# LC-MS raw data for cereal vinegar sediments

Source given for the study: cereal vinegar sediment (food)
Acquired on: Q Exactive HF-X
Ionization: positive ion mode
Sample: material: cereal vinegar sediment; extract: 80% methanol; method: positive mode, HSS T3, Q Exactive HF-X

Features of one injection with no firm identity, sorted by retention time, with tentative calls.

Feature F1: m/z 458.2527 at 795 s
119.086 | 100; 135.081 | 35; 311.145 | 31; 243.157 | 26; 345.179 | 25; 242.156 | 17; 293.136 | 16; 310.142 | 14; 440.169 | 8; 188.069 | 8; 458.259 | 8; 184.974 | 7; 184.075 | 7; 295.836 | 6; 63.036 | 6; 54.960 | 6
Low-mass fragments fit 135.081 C9H11O+, 119.086 C9H11+. No confident formula. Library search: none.

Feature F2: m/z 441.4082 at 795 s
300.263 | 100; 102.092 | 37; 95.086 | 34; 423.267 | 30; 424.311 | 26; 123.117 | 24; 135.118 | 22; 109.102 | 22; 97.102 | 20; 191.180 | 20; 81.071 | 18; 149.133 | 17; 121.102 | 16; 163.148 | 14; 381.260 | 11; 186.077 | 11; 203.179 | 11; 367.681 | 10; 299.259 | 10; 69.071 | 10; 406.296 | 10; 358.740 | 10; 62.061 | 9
Low-mass fragments fit 163.148 C12H19+, 149.133 C11H17+, 135.118 C10H15+, 123.117 C9H15+, 121.102 C9H13+, 109.102 C8H13+, 102.092 C5H12NO+, 97.102 C7H13+, 95.086 C7H11+, 81.071 C6H9+, 69.071 C5H9+. No confident formula. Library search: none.

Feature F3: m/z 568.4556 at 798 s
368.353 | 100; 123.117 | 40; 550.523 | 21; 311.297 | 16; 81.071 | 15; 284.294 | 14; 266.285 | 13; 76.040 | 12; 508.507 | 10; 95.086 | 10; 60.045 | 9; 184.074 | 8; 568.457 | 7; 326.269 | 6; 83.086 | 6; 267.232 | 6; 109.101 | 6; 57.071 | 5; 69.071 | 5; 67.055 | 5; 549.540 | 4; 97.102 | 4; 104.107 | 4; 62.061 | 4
Low-mass fragments fit 123.117 C9H15+, 109.101 C8H13+, 95.086 C7H11+, 83.086 C6H11+, 81.071 C6H9+, 76.040 C2H6NO2+, 60.045 C2H6NO+, 57.071 C4H9+. Candidate ion formulas, none certain: C33H62NO6+, score 0.32. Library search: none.

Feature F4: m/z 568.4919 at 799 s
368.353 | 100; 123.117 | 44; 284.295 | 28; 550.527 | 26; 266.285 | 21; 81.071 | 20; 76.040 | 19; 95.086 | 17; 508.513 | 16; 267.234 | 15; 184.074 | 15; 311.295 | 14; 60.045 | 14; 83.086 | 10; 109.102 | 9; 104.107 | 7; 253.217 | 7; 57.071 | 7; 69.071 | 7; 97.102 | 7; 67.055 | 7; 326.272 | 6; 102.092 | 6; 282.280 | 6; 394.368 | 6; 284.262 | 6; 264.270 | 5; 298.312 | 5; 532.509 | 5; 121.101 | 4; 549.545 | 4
Likely formula C34H65NO5 ([M+H]+, ion C34H66NO5+). (p = 0.92).
Ranked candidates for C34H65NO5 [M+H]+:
  CC(C)CCCCCCCCCCCC(=O)OC(CCCCCCCCCCCC(C)C)CC(=O)NCC(=O)O (0.11)
  something else (0.89)
Peak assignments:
  368.353 C23H46NO2+
  326.272 C19H36NO3+
  311.295 C20H39O2+
  298.312 C19H40NO+
  284.295 C18H38NO+
  282.280 C18H36NO+
  267.234 C17H31O2+
  266.285 C18H36N+
  264.270 C18H34N+
  253.217 C16H29O2+
  184.074 C9H12O4+•
  123.117 C9H15+
  121.101 C9H13+
  109.102 C8H13+
  104.107 C5H14NO+
  102.092 C5H12NO+
  97.102 C7H13+
  95.086 C7H11+
  83.086 C6H11+
  81.071 C6H9+
  76.040 C2H6NO2+
  69.071 C5H9+
  67.055 C5H7+
  60.045 C2H6NO+
  57.071 C4H9+

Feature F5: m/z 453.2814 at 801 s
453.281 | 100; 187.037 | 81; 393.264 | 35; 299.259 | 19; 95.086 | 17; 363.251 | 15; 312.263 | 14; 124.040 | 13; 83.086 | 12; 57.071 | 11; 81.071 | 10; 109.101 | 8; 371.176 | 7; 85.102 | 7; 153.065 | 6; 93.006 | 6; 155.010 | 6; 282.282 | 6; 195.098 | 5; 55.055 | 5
Losses from the precursor: C2H8NO4P to 312.263. Low-mass fragments fit 124.040 C6H6NO2+, 109.101 C8H13+, 95.086 C7H11+, 85.102 C6H13+, 83.086 C6H11+, 81.071 C6H9+, 57.071 C4H9+. No confident formula. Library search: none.

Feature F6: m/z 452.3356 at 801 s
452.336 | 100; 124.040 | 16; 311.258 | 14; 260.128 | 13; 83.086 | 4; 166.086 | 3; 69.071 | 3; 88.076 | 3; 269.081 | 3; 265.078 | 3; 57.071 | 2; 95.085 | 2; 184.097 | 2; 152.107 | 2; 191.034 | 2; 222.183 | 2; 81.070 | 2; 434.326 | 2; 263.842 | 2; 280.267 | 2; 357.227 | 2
Low-mass fragments fit 124.040 C6H6NO2+, 95.085 C7H11+, 88.076 C4H10NO+, 83.086 C6H11+, 81.070 C6H9+, 69.071 C5H9+, 57.071 C4H9+. No confident formula. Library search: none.

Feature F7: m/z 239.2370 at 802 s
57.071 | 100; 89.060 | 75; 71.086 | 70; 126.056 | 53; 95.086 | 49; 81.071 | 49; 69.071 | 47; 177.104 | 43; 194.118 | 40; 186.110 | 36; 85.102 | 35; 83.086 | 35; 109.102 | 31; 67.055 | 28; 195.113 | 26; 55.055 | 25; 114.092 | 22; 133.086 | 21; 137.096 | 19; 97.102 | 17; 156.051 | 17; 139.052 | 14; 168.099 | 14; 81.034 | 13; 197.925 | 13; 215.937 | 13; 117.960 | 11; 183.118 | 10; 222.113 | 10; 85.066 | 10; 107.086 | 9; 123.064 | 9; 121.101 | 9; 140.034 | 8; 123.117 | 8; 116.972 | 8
Best ion formula, uncertain: C16H31O+. A better scan would help confirm this. (p = 0.80).
Peak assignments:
  123.117 C9H15+
  121.101 C9H13+
  109.102 C8H13+
  107.086 C8H11+
  97.102 C7H13+
  95.086 C7H11+
  85.102 C6H13+
  85.066 C5H9O+
  83.086 C6H11+
  81.071 C6H9+
  71.086 C5H11+
  69.071 C5H9+
  67.055 C5H7+
  57.071 C4H9+
  55.055 C4H7+

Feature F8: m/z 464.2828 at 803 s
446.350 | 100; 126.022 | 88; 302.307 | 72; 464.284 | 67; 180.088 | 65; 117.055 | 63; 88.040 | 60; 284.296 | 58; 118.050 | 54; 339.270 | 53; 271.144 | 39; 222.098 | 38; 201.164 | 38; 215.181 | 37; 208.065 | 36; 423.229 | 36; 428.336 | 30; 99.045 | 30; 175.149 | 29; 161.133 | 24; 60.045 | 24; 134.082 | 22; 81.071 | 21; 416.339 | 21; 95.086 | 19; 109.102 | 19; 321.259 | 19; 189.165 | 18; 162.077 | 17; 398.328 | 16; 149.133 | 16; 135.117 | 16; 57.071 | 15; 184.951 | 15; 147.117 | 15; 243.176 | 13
Best ion formula, uncertain: C26H42NO4S+. (p = 0.83).
Peak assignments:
  464.284 precursor
  339.270 C24H35O+
  321.259 C24H33+
  284.296 C18H38NO+
  243.176 C17H23O+
  215.181 C16H23+
  208.065 C7H14NO4S+
  201.164 C15H21+
  189.165 C14H21+
  175.149 C13H19+
  162.077 C6H12NO4+
  161.133 C12H17+
  149.133 C11H17+
  147.117 C11H15+
  135.117 C10H15+
  134.082 C5H12NO3+
  126.022 C2H8NO3S+
  118.050 C4H8NO3+
  117.055 C5H9O3+
  109.102 C8H13+
  99.045 C5H7O2+
  95.086 C7H11+
  88.040 C3H6NO2+
  81.071 C6H9+
  60.045 C2H6NO+
  57.071 C4H9+

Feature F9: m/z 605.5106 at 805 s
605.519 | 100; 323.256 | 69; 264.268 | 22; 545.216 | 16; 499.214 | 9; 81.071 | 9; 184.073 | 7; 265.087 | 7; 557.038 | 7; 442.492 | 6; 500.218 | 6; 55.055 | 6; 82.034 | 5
Low-mass fragments fit 81.071 C6H9+, 55.055 C4H7+. No confident formula. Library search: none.

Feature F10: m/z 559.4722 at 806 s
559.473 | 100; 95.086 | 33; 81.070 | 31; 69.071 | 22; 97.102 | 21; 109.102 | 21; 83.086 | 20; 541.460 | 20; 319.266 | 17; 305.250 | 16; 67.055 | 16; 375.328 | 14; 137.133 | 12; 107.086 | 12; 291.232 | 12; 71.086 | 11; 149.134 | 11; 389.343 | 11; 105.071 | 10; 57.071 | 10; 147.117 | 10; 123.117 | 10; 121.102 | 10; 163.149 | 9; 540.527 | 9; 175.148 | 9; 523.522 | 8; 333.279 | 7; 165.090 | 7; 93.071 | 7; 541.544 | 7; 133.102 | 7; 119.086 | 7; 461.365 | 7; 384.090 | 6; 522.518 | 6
Best ion formula, uncertain: C34H64NaO4+. Another ion of the same compound would help confirm this. (p = 0.88).
Peak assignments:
  559.473 precursor
  541.460 C34H62NaO3+ (H2O lost)
  389.343 C26H45O2+
  375.328 C25H43O2+
  319.266 C21H35O2+
  305.250 C20H33O2+
  291.232 C19H31O2+
  175.148 C13H19+
  165.090 C8H14NaO2+
  163.149 C12H19+
  149.134 C11H17+
  147.117 C11H15+
  137.133 C10H17+
  133.102 C10H13+
  123.117 C9H15+
  121.102 C9H13+
  119.086 C9H11+
  109.102 C8H13+
  107.086 C8H11+
  105.071 C8H9+
  97.102 C7H13+
  95.086 C7H11+
  93.071 C7H9+
  83.086 C6H11+
  81.070 C6H9+
  71.086 C5H11+
  69.071 C5H9+
  67.055 C5H7+
  57.071 C4H9+

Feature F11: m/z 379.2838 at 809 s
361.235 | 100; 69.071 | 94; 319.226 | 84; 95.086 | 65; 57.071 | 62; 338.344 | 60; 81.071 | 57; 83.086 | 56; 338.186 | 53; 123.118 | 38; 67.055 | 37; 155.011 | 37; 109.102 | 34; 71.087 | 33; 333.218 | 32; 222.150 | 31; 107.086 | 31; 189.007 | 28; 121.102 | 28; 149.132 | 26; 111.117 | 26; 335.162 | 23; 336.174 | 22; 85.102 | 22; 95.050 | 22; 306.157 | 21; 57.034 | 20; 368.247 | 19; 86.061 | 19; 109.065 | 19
Best ion formula, uncertain: C23H39O4+. (p = 0.78).
Peak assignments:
  149.132 C11H17+
  123.118 C9H15+
  121.102 C9H13+
  111.117 C8H15+
  109.102 C8H13+
  109.065 C7H9O+
  107.086 C8H11+
  95.086 C7H11+
  95.050 C6H7O+
  85.102 C6H13+
  83.086 C6H11+
  81.071 C6H9+
  71.087 C5H11+
  69.071 C5H9+
  67.055 C5H7+
  57.071 C4H9+
  57.034 C3H5O+

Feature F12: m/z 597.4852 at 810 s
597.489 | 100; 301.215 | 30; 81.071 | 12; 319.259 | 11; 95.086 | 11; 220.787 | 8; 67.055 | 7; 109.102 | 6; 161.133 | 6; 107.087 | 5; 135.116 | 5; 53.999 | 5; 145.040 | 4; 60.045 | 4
Likely formula C37H66O4 ([M+Na]+, ion C37H66NaO4+). Class: Fatty Acyls. (p = 0.81).
Ranked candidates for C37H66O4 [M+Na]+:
  CCC=CCC=CCC=CCCCCCCCC(=O)OC(CCCCCCCCCC)CCCCCCCC(=O)O (0.14)
  8-[(Z)-nonadec-9-enoyl]oxyoctadeca-9,12-dienoic acid, CCCCCC=CCC=CC(CCCCCCC(=O)O)OC(=O)CCCCCCCC=CCCCCCCCCC (0.06)
  something else (0.80)
Peak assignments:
  597.489 precursor
  301.215 C18H30NaO2+
  161.133 C12H17+
  109.102 C8H13+
  107.087 C8H11+
  95.086 C7H11+
  81.071 C6H9+
  67.055 C5H7+

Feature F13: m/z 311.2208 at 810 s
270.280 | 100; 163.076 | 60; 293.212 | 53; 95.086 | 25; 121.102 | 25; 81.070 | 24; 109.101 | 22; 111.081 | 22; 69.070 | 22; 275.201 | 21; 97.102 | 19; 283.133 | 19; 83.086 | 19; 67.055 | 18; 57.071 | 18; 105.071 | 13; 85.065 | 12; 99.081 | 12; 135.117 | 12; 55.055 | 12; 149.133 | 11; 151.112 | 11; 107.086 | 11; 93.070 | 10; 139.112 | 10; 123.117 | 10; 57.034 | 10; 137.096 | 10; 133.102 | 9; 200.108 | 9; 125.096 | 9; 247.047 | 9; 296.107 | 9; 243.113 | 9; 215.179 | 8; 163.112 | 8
Best ion formula, uncertain: C18H31O4+. (p = 0.52).
Peak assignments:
  293.212 C18H29O3+ (H2O lost)
  275.201 C18H27O2+ (2 H2O lost)
  163.112 C11H15O+
  163.076 C10H11O2+
  151.112 C10H15O+
  149.133 C11H17+
  139.112 C9H15O+
  137.096 C9H13O+
  135.117 C10H15+
  133.102 C10H13+
  125.096 C8H13O+
  123.117 C9H15+
  121.102 C9H13+
  111.081 C7H11O+
  109.101 C8H13+
  107.086 C8H11+
  105.071 C8H9+
  99.081 C6H11O+
  97.102 C7H13+
  95.086 C7H11+
  93.070 C7H9+
  85.065 C5H9O+
  83.086 C6H11+
  81.070 C6H9+
  69.070 C5H9+
  67.055 C5H7+
  57.071 C4H9+
  57.034 C3H5O+
  55.055 C4H7+

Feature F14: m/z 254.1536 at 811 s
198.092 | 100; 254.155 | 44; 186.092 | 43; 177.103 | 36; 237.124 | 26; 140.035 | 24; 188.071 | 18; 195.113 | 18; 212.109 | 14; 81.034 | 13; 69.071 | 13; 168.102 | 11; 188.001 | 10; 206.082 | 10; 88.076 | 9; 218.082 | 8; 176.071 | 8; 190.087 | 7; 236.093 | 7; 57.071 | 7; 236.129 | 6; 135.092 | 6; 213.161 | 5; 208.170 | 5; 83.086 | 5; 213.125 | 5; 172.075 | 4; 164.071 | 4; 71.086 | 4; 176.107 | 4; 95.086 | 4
Likely formula C17H19NO ([M+H]+, ion C17H20NO+). (p = 0.86).
Peak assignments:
  254.155 precursor
  212.109 C14H14NO+ (C3H6 lost)
  198.092 C13H12NO+ (C4H8 lost)
  186.092 C12H12NO+ (C5H8 lost)
  176.107 C11H14NO+ (C6H6 lost)
  172.075 C11H10NO+ (C6H10 lost)
  95.086 C7H11+
  88.076 C4H10NO+
  83.086 C6H11+
  81.034 C5H5O+
  71.086 C5H11+
  69.071 C5H9+
  57.071 C4H9+

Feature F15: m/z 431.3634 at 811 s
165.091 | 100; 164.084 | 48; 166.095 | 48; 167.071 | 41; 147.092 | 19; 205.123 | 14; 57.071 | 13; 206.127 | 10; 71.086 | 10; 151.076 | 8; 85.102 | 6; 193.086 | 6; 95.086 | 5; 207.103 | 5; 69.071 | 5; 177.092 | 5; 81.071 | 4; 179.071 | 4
Best ion formula, uncertain: C30H48Na+. Another ion of the same compound would help confirm this. Some main peaks are unassigned, so the spectrum may be mixed.
